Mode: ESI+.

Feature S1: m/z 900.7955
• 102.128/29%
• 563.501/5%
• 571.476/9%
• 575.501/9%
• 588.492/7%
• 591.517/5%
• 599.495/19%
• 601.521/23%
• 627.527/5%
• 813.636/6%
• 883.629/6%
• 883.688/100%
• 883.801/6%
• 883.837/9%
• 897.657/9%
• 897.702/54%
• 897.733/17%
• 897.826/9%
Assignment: Composition C57H106NO6+; not identified further. Retention 587 s.

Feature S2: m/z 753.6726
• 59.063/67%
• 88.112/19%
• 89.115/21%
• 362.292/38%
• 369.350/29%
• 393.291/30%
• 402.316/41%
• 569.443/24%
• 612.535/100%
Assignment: Tentative composition C45H89N2O6+. Another ion of the same compound would help confirm this. Confidence 0.66. Retention 571 s.
Peak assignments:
m/z 402.316 C29H40N+
m/z 362.292 C19H40NO5+
m/z 88.112 C5H14N+

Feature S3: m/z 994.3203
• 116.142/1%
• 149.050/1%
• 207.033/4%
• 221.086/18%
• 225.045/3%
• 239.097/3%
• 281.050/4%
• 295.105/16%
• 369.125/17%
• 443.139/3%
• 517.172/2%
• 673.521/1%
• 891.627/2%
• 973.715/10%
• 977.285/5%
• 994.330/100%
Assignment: Reads as siloxane background ion. Confidence 0.95. Retention 597 s.

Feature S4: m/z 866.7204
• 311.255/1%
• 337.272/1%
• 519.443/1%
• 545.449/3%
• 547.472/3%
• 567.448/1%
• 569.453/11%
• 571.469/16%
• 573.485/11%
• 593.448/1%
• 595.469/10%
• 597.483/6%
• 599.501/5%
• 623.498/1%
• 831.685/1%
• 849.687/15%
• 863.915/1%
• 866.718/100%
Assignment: Composition C55H96NO6+; not identified further. Retention 581 s.

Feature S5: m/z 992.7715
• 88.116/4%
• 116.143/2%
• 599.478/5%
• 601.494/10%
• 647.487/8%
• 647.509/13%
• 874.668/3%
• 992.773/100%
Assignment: Composition C65H102NO6+; not identified further. Likely class: Glycerolipids. A better scan would help confirm this. Confidence 0.96. Retention 595 s.
Peak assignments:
m/z 992.773 precursor
m/z 874.668 C59H88NO4+
m/z 647.487 C46H63O2+

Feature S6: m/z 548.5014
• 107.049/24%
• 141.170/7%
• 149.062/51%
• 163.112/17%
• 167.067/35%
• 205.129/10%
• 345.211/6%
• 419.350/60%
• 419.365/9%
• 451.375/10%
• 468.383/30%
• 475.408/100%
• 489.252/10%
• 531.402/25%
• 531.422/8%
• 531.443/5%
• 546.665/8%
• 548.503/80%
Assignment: Composition C35H66NO3+; not identified further. A better scan would help confirm this. Much of the strong signal is not assigned to this ion. Retention 580 s.

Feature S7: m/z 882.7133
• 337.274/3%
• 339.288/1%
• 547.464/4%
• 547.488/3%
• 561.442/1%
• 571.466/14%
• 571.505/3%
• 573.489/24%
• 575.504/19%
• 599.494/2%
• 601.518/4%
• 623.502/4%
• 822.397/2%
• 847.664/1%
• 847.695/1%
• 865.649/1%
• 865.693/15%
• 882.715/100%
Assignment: Likely formula C55H92O7 ([M+NH4]+, ion C55H96NO7+). Confidence 0.72. Retention 563 s.
Peak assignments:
m/z 882.715 precursor
m/z 865.693 C55H93O7+ (NH3 lost)
m/z 623.502 C41H67O4+
m/z 601.518 C39H69O4+
m/z 575.504 C37H67O4+
m/z 573.489 C37H65O4+
m/z 547.488 C39H63O+
m/z 547.464 C34H61NO4+•
m/z 339.288 C21H39O3+
m/z 337.274 C21H37O3+

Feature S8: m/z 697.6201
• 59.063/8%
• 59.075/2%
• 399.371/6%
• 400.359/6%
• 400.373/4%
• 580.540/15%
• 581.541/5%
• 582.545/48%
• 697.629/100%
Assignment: Tentative composition C45H81N2O3+. Another ion of the same compound would help confirm this. Retention 573 s.

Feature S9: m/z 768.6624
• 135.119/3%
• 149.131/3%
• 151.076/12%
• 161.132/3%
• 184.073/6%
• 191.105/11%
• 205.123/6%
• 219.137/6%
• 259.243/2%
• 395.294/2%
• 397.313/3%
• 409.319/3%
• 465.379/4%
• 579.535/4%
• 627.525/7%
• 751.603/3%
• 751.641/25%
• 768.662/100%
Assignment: Likely formula C53H82O2 ([M+NH4]+, ion C53H86NO2+). Confidence 0.72. Retention 573 s.
Peak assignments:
m/z 768.662 precursor
m/z 751.641 C53H83O2+ (NH3 lost)
m/z 579.535 C40H69NO+•
m/z 397.313 C27H41O2+
m/z 395.294 C27H39O2+
m/z 259.243 C19H31+
m/z 219.137 C14H19O2+
m/z 205.123 C13H17O2+
m/z 161.132 C12H17+
m/z 151.076 C9H11O2+
Possible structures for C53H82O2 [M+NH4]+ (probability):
plastochromanol 8, CC(C)=CCCC(C)=CCCC(C)=CCCC(C)=CCCC(C)=CCCC(C)=CCCC(C)=CCCC(C)=CCCC1(C)CCc2cc(O)c(C)c(C)c2O1 (0.30)
plastoquinol-9, CC(C)=CCCC(C)=CCCC(C)=CCCC(C)=CCCC(C)=CCCC(C)=CCCC(C)=CCCC(C)=CCCC(C)=CCc1cc(O)c(C)c(C)c1O (0.17)
something else (0.53)

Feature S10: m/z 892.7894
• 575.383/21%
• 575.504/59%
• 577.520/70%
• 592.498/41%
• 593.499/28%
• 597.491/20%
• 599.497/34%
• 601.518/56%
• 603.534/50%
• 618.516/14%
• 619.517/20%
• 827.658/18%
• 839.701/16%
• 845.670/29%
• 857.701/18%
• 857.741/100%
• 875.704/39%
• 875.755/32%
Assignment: Composition C55H106NO7+; not identified further. A better scan would help confirm this. Retention 572 s.

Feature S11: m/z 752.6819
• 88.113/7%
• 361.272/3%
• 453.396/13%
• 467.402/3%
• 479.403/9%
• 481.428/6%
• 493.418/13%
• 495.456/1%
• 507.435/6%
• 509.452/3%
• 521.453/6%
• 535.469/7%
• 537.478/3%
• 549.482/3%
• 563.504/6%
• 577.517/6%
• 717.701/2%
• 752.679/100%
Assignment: By mass alone: 88.113 C5H14N+. Retention 583 s.

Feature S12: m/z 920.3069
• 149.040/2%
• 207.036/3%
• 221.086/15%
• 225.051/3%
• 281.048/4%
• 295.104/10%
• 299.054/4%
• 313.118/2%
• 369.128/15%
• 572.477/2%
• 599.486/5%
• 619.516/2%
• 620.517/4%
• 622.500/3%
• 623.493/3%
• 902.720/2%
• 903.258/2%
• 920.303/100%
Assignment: Reads as siloxane background ion. A better scan would help confirm this. Confidence 0.93. Retention 584 s.

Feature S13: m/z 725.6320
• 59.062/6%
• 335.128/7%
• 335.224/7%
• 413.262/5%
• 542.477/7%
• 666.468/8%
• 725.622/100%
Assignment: Tentative composition C43H85N2O6+. Another ion of the same compound would help confirm this. Retention 551 s.

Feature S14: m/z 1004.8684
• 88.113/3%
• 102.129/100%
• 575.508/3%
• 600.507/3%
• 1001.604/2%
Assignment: Tentative composition C65H114NO6+. A better scan would help confirm this. Confidence 0.65. Retention 608 s.
Peak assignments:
m/z 102.129 C6H16N+

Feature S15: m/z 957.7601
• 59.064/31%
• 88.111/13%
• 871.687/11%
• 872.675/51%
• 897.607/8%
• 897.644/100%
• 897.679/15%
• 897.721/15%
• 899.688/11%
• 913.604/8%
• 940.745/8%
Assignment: Tentative composition C61H101N2O6+. Another ion of the same compound would help confirm this. Retention 584 s.

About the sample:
Organism or sample type: Homo sapiens
Material: plasma
Clinical group: metabolic syndrome
Time: visit 4
Study: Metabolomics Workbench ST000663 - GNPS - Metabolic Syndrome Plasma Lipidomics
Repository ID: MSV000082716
